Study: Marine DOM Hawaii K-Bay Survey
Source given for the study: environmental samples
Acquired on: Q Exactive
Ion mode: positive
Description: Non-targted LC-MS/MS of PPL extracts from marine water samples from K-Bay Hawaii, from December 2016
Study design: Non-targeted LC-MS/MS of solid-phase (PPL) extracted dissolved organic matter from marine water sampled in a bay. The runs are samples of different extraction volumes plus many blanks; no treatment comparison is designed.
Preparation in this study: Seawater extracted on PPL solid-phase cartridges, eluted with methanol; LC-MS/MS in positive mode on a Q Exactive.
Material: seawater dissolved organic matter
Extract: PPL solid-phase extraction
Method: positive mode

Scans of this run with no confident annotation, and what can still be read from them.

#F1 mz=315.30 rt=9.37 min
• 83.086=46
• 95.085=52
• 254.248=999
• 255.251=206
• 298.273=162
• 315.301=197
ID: Small ions: 95.085 C7H11+. Formula: undetermined. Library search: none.

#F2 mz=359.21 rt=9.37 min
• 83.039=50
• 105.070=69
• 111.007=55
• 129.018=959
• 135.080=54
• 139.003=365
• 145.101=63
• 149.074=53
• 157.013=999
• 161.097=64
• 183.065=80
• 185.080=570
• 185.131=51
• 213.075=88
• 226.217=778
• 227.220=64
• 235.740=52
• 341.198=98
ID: Small ions: 145.101 C11H13+, 111.007 C5H3O3+, 105.070 C8H9+. Formula: undetermined. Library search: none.

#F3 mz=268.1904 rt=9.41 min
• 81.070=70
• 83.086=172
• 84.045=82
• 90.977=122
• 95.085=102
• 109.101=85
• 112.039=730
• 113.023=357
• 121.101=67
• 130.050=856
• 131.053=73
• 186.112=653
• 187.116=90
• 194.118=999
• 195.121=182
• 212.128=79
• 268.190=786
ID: Small ions: 130.050 C5H8NO3+, 121.101 C9H13+, 113.023 C5H5O3+, 112.039 C5H6NO2+, 109.101 C8H13+, 95.085 C7H11+, 84.045 C4H6NO+, 83.086 C6H11+, 81.070 C6H9+. Formula: undetermined. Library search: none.

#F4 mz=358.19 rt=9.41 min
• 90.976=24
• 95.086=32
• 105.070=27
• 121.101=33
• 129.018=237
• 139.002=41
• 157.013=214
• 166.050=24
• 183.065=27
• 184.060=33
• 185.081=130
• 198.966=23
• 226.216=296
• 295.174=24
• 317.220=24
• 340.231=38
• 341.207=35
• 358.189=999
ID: Small ions: 121.101 C9H13+, 105.070 C8H9+, 95.086 C7H11+. Formula: undetermined. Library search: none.

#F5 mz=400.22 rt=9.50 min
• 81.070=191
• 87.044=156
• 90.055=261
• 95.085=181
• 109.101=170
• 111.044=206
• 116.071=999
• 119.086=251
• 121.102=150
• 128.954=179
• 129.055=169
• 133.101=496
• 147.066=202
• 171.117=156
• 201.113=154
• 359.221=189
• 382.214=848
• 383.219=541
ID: Small ions: 171.117 C13H15+, 133.101 C10H13+, 129.055 C6H9O3+, 121.102 C9H13+, 119.086 C9H11+, 116.071 C5H10NO2+, 111.044 C6H7O2+, 109.101 C8H13+, 95.085 C7H11+, 90.055 C3H8NO2+, 87.044 C4H7O2+, 81.070 C6H9+. Formula: undetermined. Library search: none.

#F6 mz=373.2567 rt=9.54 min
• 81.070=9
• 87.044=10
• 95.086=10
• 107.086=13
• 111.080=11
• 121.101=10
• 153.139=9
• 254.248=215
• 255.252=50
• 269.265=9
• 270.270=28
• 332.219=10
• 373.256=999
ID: Small ions: 111.080 C7H11O+, 107.086 C8H11+. Formula: undetermined. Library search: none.

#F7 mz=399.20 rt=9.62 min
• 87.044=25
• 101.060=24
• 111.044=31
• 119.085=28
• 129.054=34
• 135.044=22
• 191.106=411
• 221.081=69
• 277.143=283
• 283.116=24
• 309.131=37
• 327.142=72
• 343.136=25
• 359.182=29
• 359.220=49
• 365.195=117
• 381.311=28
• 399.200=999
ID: Small ions: 119.085 C9H11+, 111.044 C6H7O2+, 101.060 C5H9O2+, 87.044 C4H7O2+. Formula: undetermined. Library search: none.

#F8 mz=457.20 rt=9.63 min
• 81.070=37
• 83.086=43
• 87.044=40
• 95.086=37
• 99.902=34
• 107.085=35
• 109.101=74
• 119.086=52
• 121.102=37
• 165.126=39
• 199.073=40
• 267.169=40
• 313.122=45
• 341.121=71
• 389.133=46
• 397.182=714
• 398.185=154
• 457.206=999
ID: Small ions: 121.102 C9H13+, 119.086 C9H11+, 109.101 C8H13+, 95.086 C7H11+, 87.044 C4H7O2+, 83.086 C6H11+, 81.070 C6H9+. Formula: undetermined. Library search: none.

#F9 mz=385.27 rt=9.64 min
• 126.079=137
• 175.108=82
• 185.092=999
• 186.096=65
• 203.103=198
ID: Formula: undetermined. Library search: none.

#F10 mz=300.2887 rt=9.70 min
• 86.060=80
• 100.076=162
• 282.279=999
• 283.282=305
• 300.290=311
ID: Small ions: 100.076 C5H10NO+, 86.060 C4H8NO+. Formula: undetermined. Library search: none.

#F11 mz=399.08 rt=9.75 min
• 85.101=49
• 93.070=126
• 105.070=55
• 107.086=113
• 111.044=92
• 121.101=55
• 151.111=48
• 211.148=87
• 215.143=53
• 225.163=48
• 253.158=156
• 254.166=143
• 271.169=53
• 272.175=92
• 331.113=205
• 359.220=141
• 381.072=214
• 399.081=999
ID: Small ions: 121.101 C9H13+, 111.044 C6H7O2+, 107.086 C8H11+, 105.070 C8H9+, 93.070 C7H9+, 85.101 C6H13+. Formula: undetermined. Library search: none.

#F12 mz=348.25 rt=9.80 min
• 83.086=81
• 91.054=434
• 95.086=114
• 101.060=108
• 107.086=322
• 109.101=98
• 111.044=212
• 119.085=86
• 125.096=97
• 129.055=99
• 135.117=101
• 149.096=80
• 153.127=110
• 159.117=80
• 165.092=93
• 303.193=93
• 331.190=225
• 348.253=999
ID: Small ions: 135.117 C10H15+, 129.055 C6H9O3+, 119.085 C9H11+, 109.101 C8H13+, 107.086 C8H11+, 101.060 C5H9O2+, 95.086 C7H11+, 91.054 C7H7+, 83.086 C6H11+. Formula: undetermined. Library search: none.

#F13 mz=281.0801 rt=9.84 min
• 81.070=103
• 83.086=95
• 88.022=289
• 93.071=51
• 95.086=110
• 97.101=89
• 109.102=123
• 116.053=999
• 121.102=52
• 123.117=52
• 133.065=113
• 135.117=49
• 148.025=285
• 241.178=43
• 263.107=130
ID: Small ions: 123.117 C9H15+, 121.102 C9H13+, 109.102 C8H13+, 97.101 C7H13+, 95.086 C7H11+, 93.071 C7H9+, 83.086 C6H11+, 81.070 C6H9+. Formula: undetermined. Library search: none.

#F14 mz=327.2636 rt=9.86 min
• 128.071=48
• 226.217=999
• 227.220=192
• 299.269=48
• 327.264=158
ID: Formula: undetermined. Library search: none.

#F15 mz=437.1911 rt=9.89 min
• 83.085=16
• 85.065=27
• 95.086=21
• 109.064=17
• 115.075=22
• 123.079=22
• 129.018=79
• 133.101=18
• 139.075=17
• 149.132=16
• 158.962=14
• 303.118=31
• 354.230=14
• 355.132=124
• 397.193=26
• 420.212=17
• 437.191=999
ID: Small ions: 149.132 C11H17+, 133.101 C10H13+, 95.086 C7H11+, 85.065 C5H9O+, 83.085 C6H11+. Formula: undetermined. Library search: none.
